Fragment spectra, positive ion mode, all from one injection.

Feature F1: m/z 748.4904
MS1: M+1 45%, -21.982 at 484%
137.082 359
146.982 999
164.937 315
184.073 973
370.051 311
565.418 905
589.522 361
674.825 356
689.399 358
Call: Best ion formula, uncertain: C40H72NNaO8P+. Another ion of the same compound would help confirm this. It comes off at 6.5 min. Energy setting: 30.

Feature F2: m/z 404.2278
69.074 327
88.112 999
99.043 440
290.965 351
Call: Best ion formula, uncertain: C19H34NO8+. (p = 0.50) The spectrum may be mixed. It comes off at 6.5 min. Energy setting: 30.
Fragment ions: 88.112: C5H14N+ | 99.043: C5H7O2+
Structure candidates for C19H30O8 [M+NH4]+, most likely first: C=CC(=O)OCCOC(=O)CCCCCOC(=O)CCCCCOC(C)=O 0.18 | not listed 0.82

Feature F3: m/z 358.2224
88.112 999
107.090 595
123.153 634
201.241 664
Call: Best ion formula, uncertain: C18H32NO6+. Another ion of the same compound would help confirm this. Some main peaks are unassigned, so the spectrum may be mixed. The spectrum may be mixed. It comes off at 6.5 min. Energy setting: 30.

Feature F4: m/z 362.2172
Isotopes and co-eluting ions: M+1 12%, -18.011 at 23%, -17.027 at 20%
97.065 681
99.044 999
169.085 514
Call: Best ion formula, uncertain: C17H32NO7+. (p = 0.76). It comes off at 6.5 min. Energy setting: 30.
Fragment ions: 97.065: C6H9O+ | 99.044: C5H7O2+ | 169.085: C9H13O3+ loss of C8H19NO4
Structure candidates for C17H28O7 [M+NH4]+, most likely first: [6-oxo-6-(2-prop-2-enoyloxyethoxy)hexyl] 6-hydroxyhexanoate, C=CC(=O)OCCOC(=O)CCCCCOC(=O)CCCCCO 0.26 | not listed 0.74

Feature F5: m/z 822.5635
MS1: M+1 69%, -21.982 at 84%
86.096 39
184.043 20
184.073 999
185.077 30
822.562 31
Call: Probably PC 38:6;O, C46H80NO9P, as [M+H]+. (p = 0.89). It comes off at 6.5 min. Energy setting: 30.
Fragment ions: 184.073: C5H15NO4P+ | 822.562: C46H81NO9P+ precursor

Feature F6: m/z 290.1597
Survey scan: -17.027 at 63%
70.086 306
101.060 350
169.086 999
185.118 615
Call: Composition C13H24NO6+; not identified further. A better scan would help confirm this. (p = 0.93). It comes off at 6.5 min. Energy setting: 30.
Fragment ions: 101.060: C5H9O2+ loss of C8H15NO4 | 169.086: C9H13O3+ loss of C4H11NO3

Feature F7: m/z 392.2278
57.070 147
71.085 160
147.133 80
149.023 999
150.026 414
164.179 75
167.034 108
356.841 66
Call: Best ion formula, uncertain: C18H34NO8+. Another ion of the same compound would help confirm this. (p = 0.60) The spectrum may be mixed. It comes off at 6.5 min. Energy setting: 30.
Fragment ions: 57.070: C4H9+ | 71.085: C5H11+ | 149.023: C8H5O3+ | 167.034: C8H7O4+

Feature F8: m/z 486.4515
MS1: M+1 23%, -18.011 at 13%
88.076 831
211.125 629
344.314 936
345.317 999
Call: Best ion formula, uncertain: C29H60NO4+. It comes off at 6.5 min. Energy setting: 30.

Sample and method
Species: Caenorhabditis elegans
Instrument: Thermo Orbitrap ID-X Tribrid
Genotype: wild type
Method: positive mode lipidomics, C18
Material: whole worms (day 1 adults)
Time: day 1 adult
Medium: NGM plates with OP50, 51 mM NaCl
Sample: sample source: C.Elegans tissue
Data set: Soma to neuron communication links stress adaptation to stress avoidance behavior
